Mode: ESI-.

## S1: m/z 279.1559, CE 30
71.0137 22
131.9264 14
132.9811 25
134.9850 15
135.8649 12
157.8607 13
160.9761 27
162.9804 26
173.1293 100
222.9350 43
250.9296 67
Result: The ion is C11H23N2O6-. This ion alone may not settle the call. Some main peaks are unassigned, so the spectrum may be mixed. RT = 0.7 min

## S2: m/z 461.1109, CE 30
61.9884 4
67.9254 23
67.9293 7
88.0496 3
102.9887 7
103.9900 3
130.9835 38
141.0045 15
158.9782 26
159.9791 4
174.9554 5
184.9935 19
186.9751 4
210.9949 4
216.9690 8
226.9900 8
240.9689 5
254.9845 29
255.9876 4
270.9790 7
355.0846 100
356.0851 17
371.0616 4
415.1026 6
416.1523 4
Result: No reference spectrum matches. No confident formula. RT = 0.7 min

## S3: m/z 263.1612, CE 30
58.0058 7
59.0138 100 C2H3O2-
61.9882 4
71.0138 68 C3H3O2- loss of C8H20N2O3
72.9929 28 C2HO3- loss of C9H22N2O2
78.9589 14
89.0244 54 C3H5O3- loss of C8H18N2O2
94.0297 6 C5H4NO- loss of C6H19NO4
96.9694 5
101.0241 8 C4H5O3- loss of C7H18N2O2
103.0032 7 C3H3O4- loss of C8H20N2O
131.0823 61 C5H11N2O2- loss of C6H12O3
136.0876 5
136.9404 3
147.0675 37
148.9488 3
155.1185 3
173.1293 63 C8H17N2O2- loss of C3H6O3
176.0443 8
180.0774 4
183.1132 3
184.1089 5
185.1291 21 C9H17N2O2- loss of C2H6O3
203.1039 6 C8H15N2O4- loss of C3H8O
216.8976 4
233.0863 5
234.9070 4
263.1599 4 precursor
Result: Tentative composition C11H23N2O5-. RT = 0.7 min

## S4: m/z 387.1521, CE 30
96.9600 5
100.0406 2
110.0723 15 C5H8N3-
128.9594 26
131.0824 6 C5H11N2O2-
145.0980 22 C6H13N2O2-
154.0620 53 C6H8N3O2-
163.0988 3
166.9307 2
174.8473 2
181.1097 3
202.9039 5
208.0732 2
213.0847 2
218.8770 100
218.8985 4
225.0994 57 C9H13N4O3- loss of C6H10O5
226.1036 2
232.0023 2
267.0787 3
267.1095 23 C11H15N4O4- loss of C4H8O4
297.1200 28 C12H17N4O5- loss of C3H6O3
302.8383 66
303.0026 5
324.1536 3
327.1314 5 C13H19N4O6- loss of C2H4O2
369.1403 2
387.1520 39 precursor
Result: C15H23N4O8-; most likely C15H24N4O8 as [M-H]-. No structure assigned. This scan alone may not settle the call. RT = 0.7 min.
Possible structures for C15H24N4O8 [M-H]- (probability): CC(NCC(=O)C(O)C(O)C(O)CO)C(=O)NC(Cc1cnc[nH]1)C(=O)O (in silico): 0.09 | Cn1cnc(CC(NC(=O)CNCC(=O)C(O)C(O)C(O)CO)C(=O)O)c1 (in silico): 0.03 | not listed: 0.88

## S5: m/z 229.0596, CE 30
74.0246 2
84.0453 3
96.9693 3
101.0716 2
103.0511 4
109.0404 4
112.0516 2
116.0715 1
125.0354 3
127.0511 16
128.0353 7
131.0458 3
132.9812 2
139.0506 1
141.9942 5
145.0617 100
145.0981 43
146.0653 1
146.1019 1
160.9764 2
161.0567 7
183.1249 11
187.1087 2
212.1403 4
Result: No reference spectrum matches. No confident formula. RT = 0.8 min

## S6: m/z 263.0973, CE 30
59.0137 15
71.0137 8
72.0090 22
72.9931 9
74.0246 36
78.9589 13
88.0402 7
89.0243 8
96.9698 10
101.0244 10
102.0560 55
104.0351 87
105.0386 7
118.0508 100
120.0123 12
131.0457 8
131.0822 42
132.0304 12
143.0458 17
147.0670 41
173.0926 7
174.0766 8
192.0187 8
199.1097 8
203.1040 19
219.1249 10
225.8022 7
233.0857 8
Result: The ion is C12H15N4OS-. This scan alone may not settle the call. Some main peaks are unassigned, so the spectrum may be mixed. The spectrum may be mixed. RT = 0.8 min

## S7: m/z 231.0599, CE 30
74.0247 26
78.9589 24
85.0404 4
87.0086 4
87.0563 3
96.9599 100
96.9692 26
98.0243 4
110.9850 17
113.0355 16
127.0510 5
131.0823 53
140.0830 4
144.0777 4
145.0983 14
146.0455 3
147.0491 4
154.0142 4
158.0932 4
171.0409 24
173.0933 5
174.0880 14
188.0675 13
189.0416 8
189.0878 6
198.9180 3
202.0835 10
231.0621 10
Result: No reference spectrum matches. No confident formula. The spectrum may be mixed. RT = 0.8 min

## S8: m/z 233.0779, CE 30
71.0137 10 C3H3O2- loss of C5H10N2O4
71.0250 6 C2H3N2O- loss of C6H10O5
72.0090 3 C2H2NO2- loss of C6H11NO4
73.0406 29 C2H5N2O- loss of C6H8O5
74.0246 10 C2H4NO2- loss of C6H9NO4
88.0402 35 C3H6NO2- loss of C5H7NO4
96.9598 6
102.0558 14 C4H8NO2- loss of C4H5NO4
104.0351 15 C3H6NO3- loss of C5H7NO3
115.0034 29 C4H3O4- loss of C4H10N2O2
117.0668 22 C4H9N2O2- loss of C4H4O4
118.0508 38 C4H8NO3- loss of C4H5NO3
127.0510 3 C5H7N2O2- loss of C3H6O4
128.0351 11 C5H6NO3- loss of C3H7NO3
132.0300 6 C4H6NO4- loss of C4H7NO2
141.0669 2 C6H9N2O2- loss of C2H4O4
145.0616 57 C5H9N2O3- loss of C3H4O3
146.0460 2 C5H8NO4- loss of C3H5NO2
153.0667 4 C7H9N2O2- loss of CH4O4
154.0145 4 C6H4NO4- loss of C2H9NO2
159.0773 12 C6H11N2O3- loss of C2H2O3
171.0409 12 C6H7N2O4- loss of C2H6O2
171.0770 5 C7H11N2O3- loss of CH2O3
185.0566 5 C7H9N2O4- loss of CH4O2
189.0519 6 C6H9N2O5- loss of C2H4O
189.0878 8 C7H13N2O4- loss of CO2
215.0672 19 C8H11N2O5- loss of H2O
233.0776 100 precursor
Result: Tentatively Thr-Asp, CC(O)C(N)C(=O)NC(CC(=O)O)C(=O)O or a related isomer (C8H14N2O6, [M-H]-). RT = 0.8 min.
Possible structures for C8H14N2O6 [M-H]- (probability): Thr-Asp, CC(O)C(N)C(=O)NC(CC(=O)O)C(=O)O: 0.50 | not listed: 0.50

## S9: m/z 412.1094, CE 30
57.0344 9 C3H5O-
59.0138 17 C2H3O2-
71.0138 10 C3H3O2-
73.0293 5 C3H5O2-
83.0135 7 C4H3O2-
85.0295 14 C4H5O2-
87.0086 9 C3H3O3-
89.0242 7 C3H5O3-
96.9599 19
99.0084 8 C4H3O3-
101.0242 15 C4H5O3-
111.0086 8 C5H3O3-
113.0352 5
124.0071 10
128.0355 17
129.0191 47 C5H5O4-
131.0348 8 C5H7O4-
146.0456 8 C5H8NO4-
147.0297 100 C5H7O5-
149.0455 8 C5H9O5-
154.0146 5
191.0193 99 C6H7O7-
191.0559 85 C7H11O6-
192.0339 33
202.0720 30 C8H12NO5-
227.0782 6
260.0233 11
412.1054 30 precursor
Result: Tentative composition C12H21F3NO11-. This ion alone may not settle the call. RT = 0.8 min

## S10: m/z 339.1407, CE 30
59.0138 10 C2H3O2-
71.0138 4 C3H3O2-
72.0090 10 C2H2NO2-
73.0295 3
74.0246 9 C2H4NO2-
83.0138 2
85.0293 3
87.0086 5 C3H3O3-
89.0244 6 C3H5O3-
101.0243 5 C4H5O3-
110.9850 2
111.0087 3
113.0243 3
117.0190 2
118.0508 100 C4H8NO3-
119.0348 13 C4H7O4-
123.0563 2
128.0352 2
129.0190 2
159.0295 2
159.0774 4 C6H11N2O3- loss of C6H12O6
177.0402 2
180.0664 8 C9H10NO3- loss of C3H13NO6
191.0822 5 C10H11N2O2- loss of C2H12O7
209.0935 5 C10H13N2O3- loss of C2H10O6
229.0351 5 C9H9O7- loss of C3H14N2O2
295.1292 2
321.1107 2
Result: Tentative composition C12H23N2O9-. This scan alone may not settle the call. RT = 0.8 min

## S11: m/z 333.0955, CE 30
59.0135 1
74.0247 2
78.9589 37 O3P-
87.0562 4
89.0242 3
96.9601 3
96.9694 16 H2O4P-
110.9850 19 CH4O4P-
111.9885 2
112.9849 2
113.0351 1
124.0402 2
127.0508 1
128.0348 2
131.0460 2
144.0776 2
146.0457 1
149.0715 1
158.0930 2
171.0408 1
197.0218 94 C5H10O6P- loss of C5H12O4
198.0249 2
215.0324 28 C5H12O7P- loss of C5H10O3
215.1143 2
222.0405 2
259.1045 7
289.1151 4
333.0956 100 precursor
Result: Tentatively O=P(O)(OCC(CO)(CO)CO)OCC(CO)(CO)CO (C10H23O10P, [M-H]-). Class: Organic phosphoric acids and derivatives. RT = 0.9 min.
Possible structures for C10H23O10P [M-H]- (probability): O=P(O)(OCC(CO)(CO)CO)OCC(CO)(CO)CO: 0.54 | not listed: 0.46

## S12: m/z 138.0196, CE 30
52.6510 16
74.5825 18
76.1580 16
81.9930 19 C3NO2- loss of C3H4O
94.0298 100 C5H4NO- loss of CO2
109.9314 18
Result: C6H4NO3-; most likely C6H5NO3 as [M-H]-. No structure assigned. RT = 0.9 min.
Possible structures for C6H5NO3 [M-H]- (probability): 6-hydroxynicotinate, O=C(O)c1ccc(=O)[nH]c1: 0.36 | 2-oxo-1H-pyridine-3-carboxylic acid, O=C(O)c1ccc[nH]c1=O: 0.05 | not listed: 0.59

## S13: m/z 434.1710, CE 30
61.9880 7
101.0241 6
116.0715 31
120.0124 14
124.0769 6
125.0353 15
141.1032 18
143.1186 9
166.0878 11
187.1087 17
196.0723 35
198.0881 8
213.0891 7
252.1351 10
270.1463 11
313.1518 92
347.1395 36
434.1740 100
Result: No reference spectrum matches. No confident formula. RT = 1.3 min

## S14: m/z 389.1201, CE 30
82.0296 7 C4H4NO-
84.0452 3
85.0299 3
96.9598 5
102.0562 4
109.0768 5 C6H9N2-
114.0557 3
116.0712 3
127.0506 5 C5H7N2O2-
128.0352 100 C5H6NO3-
129.0385 3
146.0456 18 C5H8NO4-
169.0980 7 C8H13N2O2-
183.1136 5 C9H15N2O2-
195.0781 3
200.0564 10 C8H10NO5- loss of C7H11NO5
213.0882 11 C9H13N2O4- loss of C6H8O6
227.1043 10 C10H15N2O4- loss of C5H6O6
227.1402 3
239.0681 8 C10H11N2O5- loss of C5H10O5
242.0678 4
257.0786 10 C10H13N2O6- loss of C5H8O4
260.0775 4
299.1246 7 C13H19N2O6- loss of C2H2O4
329.0984 15 C13H17N2O8- loss of C2H4O2
371.1575 3
374.1114 3
389.1197 71 precursor
Result: Tentative composition C15H21N2O10-. RT = 1.4 min

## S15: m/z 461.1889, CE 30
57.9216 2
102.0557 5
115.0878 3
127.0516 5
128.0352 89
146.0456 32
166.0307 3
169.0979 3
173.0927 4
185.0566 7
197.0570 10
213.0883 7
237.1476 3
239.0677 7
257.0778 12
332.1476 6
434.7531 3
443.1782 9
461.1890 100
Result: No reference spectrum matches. Candidate ion formulas, none certain: C18H29N4O10-, score 0.85. The first would be C18H30N4O10 as [M-H]-. Under C18H29N4O10-: fragments: 443.1782 C18H27N4O9-, 257.0778 C10H13N2O6-, 239.0677 C10H11N2O5-, 213.0883 C9H13N2O4-, 197.0570 C8H9N2O4-, 185.0566 C7H9N2O4-, 173.0927 C7H13N2O3-, 146.0456 C5H8NO4-, 128.0352 C5H6NO3-, 127.0516 C5H7N2O2-, 102.0557 C4H8NO2-. Neutral losses: H2O to 443.1782. RT = 1.4 min

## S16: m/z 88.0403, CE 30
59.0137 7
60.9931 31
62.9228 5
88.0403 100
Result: The ion is C3H6NO2-. Possibly formed in the source. RT = 1.5 min

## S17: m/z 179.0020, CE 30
59.0138 16 C2H3O2- loss of C3H4O3S
71.0138 10 C3H3O2- loss of C2H4O3S
72.0089 6
72.9930 14 C2HO3- loss of C3H6O2S
77.0067 4 C2H5OS- loss of C3H2O4
85.0298 5 C4H5O2- loss of CH2O3S
87.0086 6 C3H3O3- loss of C2H4O2S
89.0244 8 C3H5O3- loss of C2H2O2S
90.9860 12 C2H3O2S- loss of C3H4O3
90.9981 4
93.0347 10
107.0502 5
117.0014 100 C4H5O2S- loss of CH2O3
119.0501 18
134.9881 13
135.0123 15 C4H7O3S- loss of CO2
135.0312 15
137.0466 7
160.9914 10 C5H5O4S- loss of H2O
163.0269 8
163.0395 29
179.0018 16 precursor
Result: Tentative composition C5H7O5S-. RT = 1.6 min.
Possible structures for C5H8O5S [M-H]- (probability): 2-hydroxy-3-methylsulfanylbutanedioic acid, CSC(C(=O)O)C(O)C(=O)O: 0.10 | O=C(O)CC(O)(CS)C(=O)O (in silico): 0.03 | not listed: 0.87

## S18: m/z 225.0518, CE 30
71.0137 9 C3H3O2- loss of C6H6N2O3
82.0300 6 C4H4NO- loss of C5H5NO4
86.9653 6
95.0613 8 C5H7N2- loss of C4H2O5
111.0198 100 C4H3N2O2- loss of C5H6O3
112.0404 6 C5H6NO2- loss of C4H3NO3
126.1321 6
146.0462 18
153.0670 10 C7H9N2O2- loss of C2O3
165.0667 12
181.0977 34
182.0453 7 C8H8NO4- loss of HNCO
183.0306 6 C8H7O5- loss of CH2N2
Result: Likely O=c1ccn2c(n1)OC1C(O)C(CO)OC12 (C9H10N2O5, [M-H]-). Class: Diazines. The spectrum may be mixed. RT = 1.6 min.
Possible structures for C9H10N2O5 [M-H]- (probability): O=c1ccn2c(n1)OC1C(O)C(CO)OC12: 0.87 | not listed: 0.13

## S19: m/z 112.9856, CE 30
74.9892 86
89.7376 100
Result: Tentative composition C2F3O2-. This scan alone may not settle the call. Some main peaks are unassigned, so the spectrum may be mixed. RT = 1.7 min

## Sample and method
MS platform: Thermo Scientific Q Exactive Plus
